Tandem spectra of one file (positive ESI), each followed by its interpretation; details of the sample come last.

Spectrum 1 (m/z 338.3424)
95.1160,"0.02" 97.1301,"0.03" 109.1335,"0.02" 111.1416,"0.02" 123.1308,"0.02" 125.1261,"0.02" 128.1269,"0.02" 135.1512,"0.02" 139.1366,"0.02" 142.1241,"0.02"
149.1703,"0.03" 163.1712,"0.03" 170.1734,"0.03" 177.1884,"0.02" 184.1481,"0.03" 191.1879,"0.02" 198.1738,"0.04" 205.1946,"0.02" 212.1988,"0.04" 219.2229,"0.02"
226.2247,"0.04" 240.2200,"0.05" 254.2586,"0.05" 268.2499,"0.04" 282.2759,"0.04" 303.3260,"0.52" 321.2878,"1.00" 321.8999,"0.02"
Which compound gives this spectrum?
Tentative composition C22H44NO+. This scan alone may not settle the call. Much of the strong signal is not assigned to this ion. Elutes at 13.7 min.

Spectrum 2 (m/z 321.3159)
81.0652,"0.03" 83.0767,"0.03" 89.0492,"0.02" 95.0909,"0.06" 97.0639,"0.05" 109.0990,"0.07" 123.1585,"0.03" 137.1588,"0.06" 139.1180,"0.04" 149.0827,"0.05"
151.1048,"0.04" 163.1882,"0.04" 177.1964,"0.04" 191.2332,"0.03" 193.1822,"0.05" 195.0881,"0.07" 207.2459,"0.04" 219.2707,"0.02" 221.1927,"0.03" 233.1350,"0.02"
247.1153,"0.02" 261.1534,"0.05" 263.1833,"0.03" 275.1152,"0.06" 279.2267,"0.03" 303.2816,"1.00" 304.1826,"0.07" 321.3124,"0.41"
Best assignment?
Ion formula C22H41O+; adduct and structure open. This scan alone may not settle the call. Much of the strong signal is not assigned to this ion. Elutes at 13.9 min.

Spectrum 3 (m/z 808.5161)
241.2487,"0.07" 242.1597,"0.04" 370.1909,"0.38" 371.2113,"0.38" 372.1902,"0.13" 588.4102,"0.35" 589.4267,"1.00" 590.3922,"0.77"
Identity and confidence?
Tentative composition C48H69N3NaO6+. What was isolated is the M+2 isotope of that ion. Confidence 0.57. Elutes at 14.3 min.

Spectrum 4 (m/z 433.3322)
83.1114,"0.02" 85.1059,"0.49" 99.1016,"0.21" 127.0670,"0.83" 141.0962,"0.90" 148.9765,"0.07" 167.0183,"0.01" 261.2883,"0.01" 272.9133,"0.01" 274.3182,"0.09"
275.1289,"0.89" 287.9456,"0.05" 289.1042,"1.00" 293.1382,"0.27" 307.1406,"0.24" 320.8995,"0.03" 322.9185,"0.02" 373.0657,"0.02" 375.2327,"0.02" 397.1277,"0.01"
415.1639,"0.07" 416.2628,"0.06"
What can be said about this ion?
Tentative composition C27H45O4+. This scan alone may not settle the call. Much of the strong signal is not assigned to this ion. Elutes at 14.3 min.

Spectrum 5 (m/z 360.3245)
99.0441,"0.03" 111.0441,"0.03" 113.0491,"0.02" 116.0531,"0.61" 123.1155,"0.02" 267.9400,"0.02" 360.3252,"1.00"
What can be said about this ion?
Ion formula C22H43NNaO+; adduct and structure open. Another ion of the same compound would help confirm this. Elutes at 13.9 min.

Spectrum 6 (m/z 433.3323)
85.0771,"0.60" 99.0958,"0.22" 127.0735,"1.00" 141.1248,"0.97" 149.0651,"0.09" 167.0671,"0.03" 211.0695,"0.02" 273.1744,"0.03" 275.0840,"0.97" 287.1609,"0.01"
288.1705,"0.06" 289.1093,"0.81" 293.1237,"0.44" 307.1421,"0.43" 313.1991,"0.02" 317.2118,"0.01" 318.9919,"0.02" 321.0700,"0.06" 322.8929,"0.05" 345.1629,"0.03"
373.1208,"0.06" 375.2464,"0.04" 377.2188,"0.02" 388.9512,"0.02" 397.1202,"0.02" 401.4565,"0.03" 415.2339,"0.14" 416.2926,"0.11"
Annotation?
Tentative composition C27H45O4+. This scan alone may not settle the call. Much of the strong signal is not assigned to this ion. Elutes at 14.0 min.

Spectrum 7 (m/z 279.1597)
99.9582,"0.02" 104.8739,"0.02" 149.0238,"1.00"[C8H5O3+ (C8H18O lost)] 149.0987,"0.02" 162.1526,"0.02" 175.9806,"0.01" 190.9931,"0.02" 279.1568,"0.05"[C16H23O4+ precursor]
Identity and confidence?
Likely formula C16H22O4 ([M+H]+, ion C16H23O4+). Likely class: Benzene and substituted derivatives. Confidence 0.80. Elutes at 14.3 min.
Possible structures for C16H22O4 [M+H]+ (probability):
Diisobutyl phthalate, CC(C)COC(=O)c1ccccc1C(=O)OCC(C)C: 22%
Octyl hydrogen phthalate, CCCCCCCCOC(=O)c1ccccc1C(=O)O: 6%
Dibutyl phthalate, CCCCOC(=O)c1ccccc1C(=O)OCCCC: 6%
none of these: 66%

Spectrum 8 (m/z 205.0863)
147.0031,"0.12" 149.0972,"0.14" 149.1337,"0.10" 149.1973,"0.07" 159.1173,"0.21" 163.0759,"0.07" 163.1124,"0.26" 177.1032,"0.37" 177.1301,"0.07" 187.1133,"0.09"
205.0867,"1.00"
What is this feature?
Ion formula C12H13O3+; adduct and structure open. This scan alone may not settle the call. Elutes at 14.1 min.

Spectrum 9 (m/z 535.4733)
93.0699,"0.05"[C7H9+] 95.0855,"0.33"[C7H11+] 97.1012,"0.19"[C7H13+] 99.0806,"0.01" 107.0855,"0.06"[C8H11+] 109.1014,"0.36"[C8H13+] 111.0809,"0.02"[C7H11O+] 111.1170,"0.08"[C8H15+] 113.0958,"0.01" 121.1015,"0.25"[C9H13+]
123.1171,"0.17"[C9H15+] 125.1324,"0.02"[C9H17+] 127.1124,"0.01" 133.0834,"0.03" 135.1173,"0.20"[C10H15+] 137.1331,"0.05"[C10H17+] 139.1119,"0.02"[C9H15O+] 149.1327,"0.07"[C11H17+] 151.1490,"0.01" 165.1647,"0.01"
191.1799,"0.12"[C14H23+] 209.1907,"0.19"[C14H25O+] 235.2426,"0.02"[C17H31+] 253.2533,"0.09"[C17H33O+] 410.4399,"0.01" 421.5165,"0.01" 492.5153,"0.02" 535.4738,"1.00"[C34H63O4+ precursor]
Best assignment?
Tentative composition C34H63O4+. Elutes at 13.7 min.

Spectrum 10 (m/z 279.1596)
149.0238,"1.00"[C8H5O3+ (C8H18O lost)] 165.1629,"0.01" 261.1030,"0.02" 279.1585,"0.07"[C16H23O4+ precursor]
What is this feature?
Likely formula C16H22O4 ([M+H]+, ion C16H23O4+). Confidence 0.82. Elutes at 14.1 min.
Possible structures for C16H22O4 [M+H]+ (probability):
Dibutyl phthalate, CCCCOC(=O)c1ccccc1C(=O)OCCCC: 30%
Diisobutyl phthalate, CC(C)COC(=O)c1ccccc1C(=O)OCC(C)C: 5%
Octyl hydrogen phthalate, CCCCCCCCOC(=O)c1ccccc1C(=O)O: 4%
none of these: 61%

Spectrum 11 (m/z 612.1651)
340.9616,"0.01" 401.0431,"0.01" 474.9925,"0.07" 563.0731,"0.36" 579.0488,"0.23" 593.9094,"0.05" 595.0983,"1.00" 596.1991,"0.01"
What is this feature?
Likely siloxane background ion. This scan alone may not settle the call. Confidence 0.93. Elutes at 14.0 min.

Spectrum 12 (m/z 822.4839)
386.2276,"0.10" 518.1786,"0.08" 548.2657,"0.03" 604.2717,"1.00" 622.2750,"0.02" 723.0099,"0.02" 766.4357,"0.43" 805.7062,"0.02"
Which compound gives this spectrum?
Tentative composition C48H69KN3O6+. Another ion of the same compound would help confirm this. Confidence 0.66. Elutes at 14.2 min.

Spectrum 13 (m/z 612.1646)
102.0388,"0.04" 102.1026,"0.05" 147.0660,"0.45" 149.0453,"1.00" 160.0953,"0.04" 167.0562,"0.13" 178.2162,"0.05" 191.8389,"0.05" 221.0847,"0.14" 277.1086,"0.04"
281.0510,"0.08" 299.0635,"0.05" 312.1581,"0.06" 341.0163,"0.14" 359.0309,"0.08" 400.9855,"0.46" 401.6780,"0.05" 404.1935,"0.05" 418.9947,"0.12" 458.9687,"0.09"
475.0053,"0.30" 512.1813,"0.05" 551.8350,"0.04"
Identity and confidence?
Likely siloxane background ion. Confidence 0.95. Elutes at 14.1 min.

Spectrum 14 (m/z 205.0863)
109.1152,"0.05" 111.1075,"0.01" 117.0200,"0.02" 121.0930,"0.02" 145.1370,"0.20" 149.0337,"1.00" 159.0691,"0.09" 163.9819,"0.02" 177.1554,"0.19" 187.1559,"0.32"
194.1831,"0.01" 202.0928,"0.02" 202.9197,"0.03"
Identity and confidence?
Ion formula C12H13O3+; adduct and structure open. This scan alone may not settle the call. Much of the strong signal is not assigned to this ion. Elutes at 14.1 min.

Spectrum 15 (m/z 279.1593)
110.0337,"0.01" 149.0237,"1.00"[C8H5O3+ (C8H18O lost)] 159.1177,"0.02" 167.9201,"0.01" 190.2269,"0.02" 279.1576,"0.06"[C16H23O4+ precursor]
What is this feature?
Likely formula C16H22O4 ([M+H]+, ion C16H23O4+). Confidence 0.78. Elutes at 13.8 min.
Possible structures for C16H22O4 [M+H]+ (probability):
Diisobutyl phthalate, CC(C)COC(=O)c1ccccc1C(=O)OCC(C)C: 30%
Dibutyl phthalate, CCCCOC(=O)c1ccccc1C(=O)OCCCC: 5%
Octyl hydrogen phthalate, CCCCCCCCOC(=O)c1ccccc1C(=O)O: 5%
none of these: 60%

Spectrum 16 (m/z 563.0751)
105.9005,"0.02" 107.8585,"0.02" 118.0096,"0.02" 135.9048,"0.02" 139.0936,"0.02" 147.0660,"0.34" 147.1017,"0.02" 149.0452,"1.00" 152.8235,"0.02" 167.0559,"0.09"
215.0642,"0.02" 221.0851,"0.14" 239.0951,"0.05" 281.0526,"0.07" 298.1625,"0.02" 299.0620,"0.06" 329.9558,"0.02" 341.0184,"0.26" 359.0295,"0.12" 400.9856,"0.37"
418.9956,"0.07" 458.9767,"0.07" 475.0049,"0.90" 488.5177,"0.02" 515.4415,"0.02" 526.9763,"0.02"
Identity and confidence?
Likely siloxane background ion. Confidence 0.95. Elutes at 14.0 min.

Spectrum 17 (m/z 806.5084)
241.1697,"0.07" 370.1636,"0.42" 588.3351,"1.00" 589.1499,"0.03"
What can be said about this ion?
Likely formula C48H69N3O6 ([M+Na]+, ion C48H69N3NaO6+). This scan alone may not settle the call. Confidence 0.75. Elutes at 14.2 min.
Possible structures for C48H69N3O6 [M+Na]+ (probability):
Irganox 3114, CC(C)(C)c1cc(Cn2c(=O)n(Cc3cc(C(C)(C)C)c(O)c(C(C)(C)C)c3)c(=O)n(Cc3cc(C(C)(C)C)c(O)c(C(C)(C)C)c3)c2=O)cc(C(C)(C)C)c1O: 30%
none of these: 70%

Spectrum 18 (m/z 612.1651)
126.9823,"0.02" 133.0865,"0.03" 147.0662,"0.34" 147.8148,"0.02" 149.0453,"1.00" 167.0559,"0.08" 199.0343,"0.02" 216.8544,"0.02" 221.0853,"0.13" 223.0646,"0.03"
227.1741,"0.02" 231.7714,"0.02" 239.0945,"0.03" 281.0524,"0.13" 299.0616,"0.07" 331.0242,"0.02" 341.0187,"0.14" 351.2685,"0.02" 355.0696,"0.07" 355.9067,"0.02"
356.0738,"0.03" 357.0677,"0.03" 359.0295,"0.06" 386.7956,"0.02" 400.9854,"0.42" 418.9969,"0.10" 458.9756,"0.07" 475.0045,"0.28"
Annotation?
Likely siloxane background ion. Confidence 0.95. Elutes at 14.0 min.

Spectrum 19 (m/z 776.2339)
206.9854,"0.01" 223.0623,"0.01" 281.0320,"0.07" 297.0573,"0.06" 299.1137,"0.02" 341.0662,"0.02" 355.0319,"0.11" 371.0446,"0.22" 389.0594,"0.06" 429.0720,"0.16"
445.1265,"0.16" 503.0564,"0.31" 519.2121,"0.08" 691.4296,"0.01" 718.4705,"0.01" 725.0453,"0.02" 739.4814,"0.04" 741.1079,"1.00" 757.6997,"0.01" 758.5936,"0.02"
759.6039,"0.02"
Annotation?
Likely siloxane background ion. This scan alone may not settle the call. Confidence 0.93. Elutes at 13.7 min.

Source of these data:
Organism: Homo sapiens
Acquired on: LTQ Velos ETD
Preparation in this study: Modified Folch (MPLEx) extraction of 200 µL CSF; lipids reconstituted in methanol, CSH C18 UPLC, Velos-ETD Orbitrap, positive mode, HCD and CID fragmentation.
Method: lipidomics LC-MS/MS positive mode
Clinical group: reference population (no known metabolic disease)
Material: cerebrospinal fluid
Study: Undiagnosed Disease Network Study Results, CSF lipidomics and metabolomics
